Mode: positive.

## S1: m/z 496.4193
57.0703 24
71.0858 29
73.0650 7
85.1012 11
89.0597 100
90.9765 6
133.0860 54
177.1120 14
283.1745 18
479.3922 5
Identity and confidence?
[M+NH4]+ of C26H54O7; a weak lead is 3,6,9,12,15,18-Hexaoxadotriacontan-1-ol, CCCCCCCCCCCCCCOCCOCCOCCOCCOCCOCCO or something close to it. Estimated probability 0.59. Retention time: 465 s.
Structure candidates for C26H54O7 [M+NH4]+, most likely first: 3,6,9,12,15,18-Hexaoxadotriacontan-1-ol, CCCCCCCCCCCCCCOCCOCCOCCOCCOCCOCCO 59%; other 41%
Peak assignments: 57.0703 = C4H9+; 71.0858 = C5H11+; 73.0650 = C4H9O+; 85.1012 = C6H13+; 283.1745 = C12H27O7+; 479.3922 = C26H55O7+ (loss of NH3)

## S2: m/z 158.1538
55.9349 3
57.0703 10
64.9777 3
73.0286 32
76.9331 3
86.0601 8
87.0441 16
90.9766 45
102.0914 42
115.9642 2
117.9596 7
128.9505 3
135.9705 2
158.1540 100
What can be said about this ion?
Tentative composition C9H20NO+. Retention time: 449 s.

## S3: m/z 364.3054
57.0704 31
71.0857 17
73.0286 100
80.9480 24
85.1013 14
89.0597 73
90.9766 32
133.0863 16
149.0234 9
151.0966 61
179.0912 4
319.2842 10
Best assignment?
[M+NH4]+ of C19H38O5; probably 2-[2-(2-dodecoxyethoxy)ethoxy]ethyl formate, CCCCCCCCCCCCOCCOCCOCCOC=O or a near isomer. Estimated probability 0.72. Retention time: 465 s.
Structure candidates for C19H38O5 [M+NH4]+, most likely first: 2-[2-(2-dodecoxyethoxy)ethoxy]ethyl formate, CCCCCCCCCCCCOCCOCCOCCOC=O 72%; other 28%
Peak assignments: 57.0704 = C4H9+; 71.0857 = C5H11+; 73.0286 = C3H5O2+; 85.1013 = C6H13+; 151.0966 = C6H15O4+; 179.0912 = C7H15O5+; 319.2842 = C18H39O4+ (loss of CH3NO)

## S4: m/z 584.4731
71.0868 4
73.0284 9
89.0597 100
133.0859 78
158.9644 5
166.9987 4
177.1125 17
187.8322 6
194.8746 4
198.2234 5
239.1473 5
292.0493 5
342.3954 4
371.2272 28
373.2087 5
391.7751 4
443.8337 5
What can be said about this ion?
[M+NH4]+ of C30H62O9; a weak lead is CCCCCCCCCCCCCCOCCOCCOCCOCCOCCOCCOCCOCCO or something close to it. Likely class: Organooxygen compounds. Estimated probability 0.59. Retention time: 457 s.
Structure candidates for C30H62O9 [M+NH4]+, most likely first: CCCCCCCCCCCCCCOCCOCCOCCOCCOCCOCCOCCOCCO 59%; other 41%
Peak assignments: 73.0284 = C3H5O2+; 89.0597 = C4H9O2+; 133.0859 = C6H13O3+; 177.1125 = C8H17O4+; 371.2272 = C16H35O9+

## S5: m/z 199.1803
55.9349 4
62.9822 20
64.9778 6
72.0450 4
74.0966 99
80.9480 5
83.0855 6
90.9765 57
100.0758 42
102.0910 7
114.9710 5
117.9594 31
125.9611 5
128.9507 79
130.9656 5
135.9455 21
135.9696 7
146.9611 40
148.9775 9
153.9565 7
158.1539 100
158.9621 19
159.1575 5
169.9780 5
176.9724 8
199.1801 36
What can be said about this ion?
Tentative composition C11H23N2O+. Retention time: 455 s.

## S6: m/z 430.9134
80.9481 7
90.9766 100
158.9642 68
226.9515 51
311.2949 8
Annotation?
Likely salt cluster ion: C6H6O12Na7+. Estimated probability 0.84. Retention time: 463 s.

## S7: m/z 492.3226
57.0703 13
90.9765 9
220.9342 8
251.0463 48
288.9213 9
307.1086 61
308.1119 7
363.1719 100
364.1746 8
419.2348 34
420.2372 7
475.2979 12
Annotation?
Tentatively bis(2,4-ditert-butylphenyl) hydrogen phosphate, CC(C)(C)c1ccc(OP(=O)(O)Oc2ccc(C(C)(C)C)cc2C(C)(C)C)c(C(C)(C)C)c1 (C28H43O4P, [M+NH4]+). Estimated probability 0.64. Retention time: 460 s.
Structure candidates for C28H43O4P [M+NH4]+, most likely first: bis(2,4-ditert-butylphenyl) hydrogen phosphate, CC(C)(C)c1ccc(OP(=O)(O)Oc2ccc(C(C)(C)C)cc2C(C)(C)C)c(C(C)(C)C)c1 64%; bis(2,6-ditert-butylphenyl) hydrogen phosphate, CC(C)(C)c1cccc(C(C)(C)C)c1OP(=O)(O)Oc1c(C(C)(C)C)cccc1C(C)(C)C 4%; bis(3,5-ditert-butylphenyl) hydrogen phosphate, CC(C)(C)c1cc(OP(=O)(O)Oc2cc(C(C)(C)C)cc(C(C)(C)C)c2)cc(C(C)(C)C)c1 3%; other 29%
Peak assignments: 57.0703 = C4H9+; 251.0463 = C12H12O4P+; 307.1086 = C16H20O4P+; 363.1719 = C20H28O4P+; 419.2348 = C24H36O4P+ (loss of C4H11N); 475.2979 = C28H44O4P+ (loss of NH3)

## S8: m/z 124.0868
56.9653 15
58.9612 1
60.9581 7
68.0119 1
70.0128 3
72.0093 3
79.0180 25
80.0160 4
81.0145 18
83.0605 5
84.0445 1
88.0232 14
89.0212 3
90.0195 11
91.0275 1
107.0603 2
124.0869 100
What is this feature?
Tentative composition C6H10N3+. Retention time: 449 s.

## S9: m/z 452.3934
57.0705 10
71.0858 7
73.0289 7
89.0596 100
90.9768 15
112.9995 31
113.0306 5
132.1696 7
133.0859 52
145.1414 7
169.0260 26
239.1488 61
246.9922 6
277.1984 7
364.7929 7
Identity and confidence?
C24H54NO6+; most likely C24H50O6 as [M+NH4]+. No structure assigned. Estimated probability 0.90. Retention time: 462 s.
Structure candidates for C24H50O6 [M+NH4]+, most likely first: CCCCCCCCCCCCCCOCCOCCOCCOCCOCCO 44%; other 56%
Peak assignments: 57.0705 = C4H9+; 71.0858 = C5H11+; 73.0289 = C3H5O2+; 239.1488 = C10H23O6+

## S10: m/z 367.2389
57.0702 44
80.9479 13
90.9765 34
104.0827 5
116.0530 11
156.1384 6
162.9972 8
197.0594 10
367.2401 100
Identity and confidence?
Fragments with one fitting formula: 156.1384 C9H18NO+, 57.0702 C4H9+. No formula scored well. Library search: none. Retention time: 454 s.

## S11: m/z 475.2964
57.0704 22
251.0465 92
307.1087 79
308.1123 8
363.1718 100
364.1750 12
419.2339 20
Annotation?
C28H44O4P+; most likely C28H43O4P as [M+H]+. No structure assigned. Estimated probability 0.89. Retention time: 461 s.
Structure candidates for C28H43O4P [M+H]+, most likely first: bis(2,4-ditert-butylphenyl) hydrogen phosphate, CC(C)(C)c1ccc(OP(=O)(O)Oc2ccc(C(C)(C)C)cc2C(C)(C)C)c(C(C)(C)C)c1 30%; bis(2,6-ditert-butylphenyl) hydrogen phosphate, CC(C)(C)c1cccc(C(C)(C)C)c1OP(=O)(O)Oc1c(C(C)(C)C)cccc1C(C)(C)C 7%; CC(C)(C)CC(C)(C)c1ccc(OP(=O)(O)Oc2ccc(C(C)(C)CC(C)(C)C)cc2)cc1 4%; bis(3,5-ditert-butylphenyl) hydrogen phosphate, CC(C)(C)c1cc(OP(=O)(O)Oc2cc(C(C)(C)C)cc(C(C)(C)C)c2)cc(C(C)(C)C)c1 3%; other 56%
Peak assignments: 57.0704 = C4H9+; 251.0465 = C12H12O4P+; 307.1087 = C16H20O4P+; 363.1718 = C20H28O4P+; 419.2339 = C24H36O4P+ (loss of C4H8)

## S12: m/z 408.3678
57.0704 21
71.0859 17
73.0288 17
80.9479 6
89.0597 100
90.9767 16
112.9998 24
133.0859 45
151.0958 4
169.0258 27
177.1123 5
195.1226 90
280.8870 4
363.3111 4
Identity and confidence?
Tentative composition C22H50NO5+. Estimated probability 0.66. Retention time: 463 s.
Structure candidates for C22H46O5 [M+NH4]+, most likely first: 2-[2-[2-(2-tetradecoxyethoxy)ethoxy]ethoxy]ethanol, CCCCCCCCCCCCCCOCCOCCOCCOCCO 28%; CCCCCCCCCCCCC(C)OCCOCCOCCOCCO (in silico) 3%; other 69%
Peak assignments: 57.0704 = C4H9+; 71.0859 = C5H11+; 73.0288 = C3H5O2+; 151.0958 = C6H15O4+; 195.1226 = C8H19O5+; 363.3111 = C20H43O5+ (loss of C2H7N)

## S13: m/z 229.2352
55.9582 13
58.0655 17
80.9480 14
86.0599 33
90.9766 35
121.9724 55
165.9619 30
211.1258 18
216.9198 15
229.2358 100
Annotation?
Tentative composition C14H30NO+. The selected precursor is its M+1 isotope peak. Retention time: 464 s.

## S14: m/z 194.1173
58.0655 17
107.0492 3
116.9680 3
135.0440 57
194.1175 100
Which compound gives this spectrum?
Tentatively (4-carboxyphenyl)methyl-trimethylazanium, C[N+](C)(C)Cc1ccc(C(=O)O)cc1 (C11H16NO2, [M]+). Estimated probability 0.58. Retention time: 451 s.
Structure candidates for C11H16NO2 [M]+, most likely first: (4-carboxyphenyl)methyl-trimethylazanium, C[N+](C)(C)Cc1ccc(C(=O)O)cc1 58%; (3-carboxyphenyl)methyl-trimethylazanium, C[N+](C)(C)Cc1cccc(C(=O)O)c1 6%; other 36%
Peak assignments: 58.0655 = C3H8N+; 107.0492 = C7H7O+ (loss of C4H9NO); 135.0440 = C8H7O2+ (loss of C3H9N); 194.1175 = C11H16NO2+ precursor

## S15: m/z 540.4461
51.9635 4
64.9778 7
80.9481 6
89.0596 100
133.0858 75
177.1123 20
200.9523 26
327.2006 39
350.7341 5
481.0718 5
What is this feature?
[M+NH4]+ of C28H58O8; a weak lead is CCCCCCCCCCCCCCOCCOCCOCCOCCOCCOCCOCCO or something close to it. Estimated probability 0.59. Retention time: 459 s.
Structure candidates for C28H58O8 [M+NH4]+, most likely first: CCCCCCCCCCCCCCOCCOCCOCCOCCOCCOCCOCCO 59%; other 41%
Peak assignments: 327.2006 = C14H31O8+

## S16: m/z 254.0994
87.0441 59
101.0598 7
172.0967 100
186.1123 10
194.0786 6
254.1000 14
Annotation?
Tentatively 2-[acetyl(2-acetyloxyethyl)amino]ethyl acetate, CC(=O)OCCN(CCOC(C)=O)C(C)=O (C10H17NO5, [M+Na]+). Estimated probability 0.65. Retention time: 462 s.
Structure candidates for C10H17NO5 [M+Na]+, most likely first: 2-[acetyl(2-acetyloxyethyl)amino]ethyl acetate, CC(=O)OCCN(CCOC(C)=O)C(C)=O 65%; other 35%
Peak assignments: 87.0441 = C4H7O2+; 101.0598 = C5H9O2+; 172.0967 = C8H14NO3+ (loss of C2H3NaO2); 186.1123 = C9H16NO3+ (loss of CHNaO2); 194.0786 = C8H13NNaO3+ (loss of C2H4O2); 254.1000 = C10H17NNaO5+ precursor

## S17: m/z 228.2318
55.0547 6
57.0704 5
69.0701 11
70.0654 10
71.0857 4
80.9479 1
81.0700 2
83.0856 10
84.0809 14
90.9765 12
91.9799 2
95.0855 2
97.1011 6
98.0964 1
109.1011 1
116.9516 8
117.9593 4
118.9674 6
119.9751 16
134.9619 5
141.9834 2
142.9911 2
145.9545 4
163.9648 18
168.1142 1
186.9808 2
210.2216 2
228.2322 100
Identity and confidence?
Tentative composition C14H30NO+. A better scan would help confirm this. Retention time: 466 s.

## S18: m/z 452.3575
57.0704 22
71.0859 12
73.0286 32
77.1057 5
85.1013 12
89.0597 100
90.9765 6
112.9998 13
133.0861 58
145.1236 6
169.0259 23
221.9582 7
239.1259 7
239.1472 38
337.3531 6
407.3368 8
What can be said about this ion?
C23H50NO7+; most likely C23H46O7 as [M+NH4]+. No structure assigned. Estimated probability 0.85. Retention time: 459 s.
Structure candidates for C23H46O7 [M+NH4]+, most likely first: CCCCCCCCCCCCOCCOCCOCCOCCOCCOC=O (in silico) 9%; C=CCCCCCCCCCOCCOCCOCCOCCOCCOCCO 7%; other 84%
Peak assignments: 57.0704 = C4H9+; 71.0859 = C5H11+; 73.0286 = C3H5O2+; 85.1013 = C6H13+; 89.0597 = C4H9O2+; 133.0861 = C6H13O3+; 407.3368 = C22H47O6+ (loss of CH3NO)

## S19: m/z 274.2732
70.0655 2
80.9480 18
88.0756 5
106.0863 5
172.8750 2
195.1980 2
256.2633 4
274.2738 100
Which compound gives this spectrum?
Composition C16H36NO2+; not identified further. Retention time: 465 s.

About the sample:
Organism or sample type: Mus musculus
Instrument: Q Exactive
Preparation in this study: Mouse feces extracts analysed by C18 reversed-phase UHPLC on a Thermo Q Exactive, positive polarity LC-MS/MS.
Genotype: wild type
Material: feces
Medium: normal chow diet
Title: SEED - Fpr1
Keywords: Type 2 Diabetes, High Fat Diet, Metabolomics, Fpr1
